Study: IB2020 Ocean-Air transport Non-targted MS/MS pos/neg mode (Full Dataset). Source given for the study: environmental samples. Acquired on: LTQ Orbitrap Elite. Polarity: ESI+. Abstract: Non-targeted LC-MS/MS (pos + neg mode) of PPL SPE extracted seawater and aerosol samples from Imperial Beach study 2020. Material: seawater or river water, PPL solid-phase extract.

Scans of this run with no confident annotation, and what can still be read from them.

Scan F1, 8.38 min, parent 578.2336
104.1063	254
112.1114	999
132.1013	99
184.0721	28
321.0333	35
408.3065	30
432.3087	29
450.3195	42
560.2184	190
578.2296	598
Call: Small ions: 132.1013 C6H14NO2+, 112.1114 C7H14N+, 104.1063 C5H14NO+. Often a marker: 104.1063 (choline); isomers are possible. No confident formula. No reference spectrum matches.

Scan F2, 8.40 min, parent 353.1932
197.0777	758	C8H14NaO4+ loss of C9H16O2
335.1646	18
335.2015	27
353.1941	999	C17H30NaO6+ (precursor)
Call: Ion formula probably C17H30NaO6+. Estimated probability 0.51.

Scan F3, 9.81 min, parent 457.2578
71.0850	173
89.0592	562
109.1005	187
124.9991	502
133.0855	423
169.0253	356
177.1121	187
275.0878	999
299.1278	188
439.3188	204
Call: Small ions: 133.0855 C6H13O3+, 109.1005 C8H13+, 89.0592 C4H9O2+, 71.0850 C5H11+. Often a marker: 133.0855 (polyethylene glycol unit), 89.0592 (polyethylene glycol unit); isomers are possible. No confident formula. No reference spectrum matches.

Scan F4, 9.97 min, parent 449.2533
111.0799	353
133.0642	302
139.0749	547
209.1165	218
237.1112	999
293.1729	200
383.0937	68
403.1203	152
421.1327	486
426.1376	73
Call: Small ions: 139.0749 C8H11O2+, 111.0799 C7H11O+. No confident formula. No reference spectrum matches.

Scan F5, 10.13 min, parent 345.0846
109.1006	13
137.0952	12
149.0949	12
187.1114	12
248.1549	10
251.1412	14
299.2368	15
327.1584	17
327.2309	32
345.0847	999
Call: Small ions: 137.0952 C9H13O+, 109.1006 C8H13+. No confident formula. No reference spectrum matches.

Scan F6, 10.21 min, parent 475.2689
109.1004	239	C8H13+
145.1004	235	C11H13+
167.1423	406	C11H19O+
181.0850	985	C10H13O3+
209.1526	735	C13H21O2+
237.1474	999	C14H21O3+
247.0966	362
265.1058	238	C14H17O5+
401.1936	500	C23H29O6+ loss of C4H10O
419.2006	257
Call: Ion formula probably C27H39O7+. Estimated probability 0.59.

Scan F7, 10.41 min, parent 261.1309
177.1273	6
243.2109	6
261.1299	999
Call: The ion is C10H22NaO6+. Another ion of the same compound would help confirm this.

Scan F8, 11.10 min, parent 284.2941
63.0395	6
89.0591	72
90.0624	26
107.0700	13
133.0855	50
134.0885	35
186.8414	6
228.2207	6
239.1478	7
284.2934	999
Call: The ion is C18H38NO+. A better scan would help confirm this.

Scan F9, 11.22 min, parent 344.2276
70.8782	58
89.0591	642	C4H9O2+
133.0852	999	C6H13O3+
140.0829	51
177.1113	217	C8H17O4+ loss of C6H17NO4
196.0179	78
283.1748	93	C12H27O7+ loss of C2H7NO
313.7188	54
327.1983	242
334.1582	52
Call: Ion formula probably C14H34NO8+. Another ion of the same compound would help confirm this. Estimated probability 0.51.
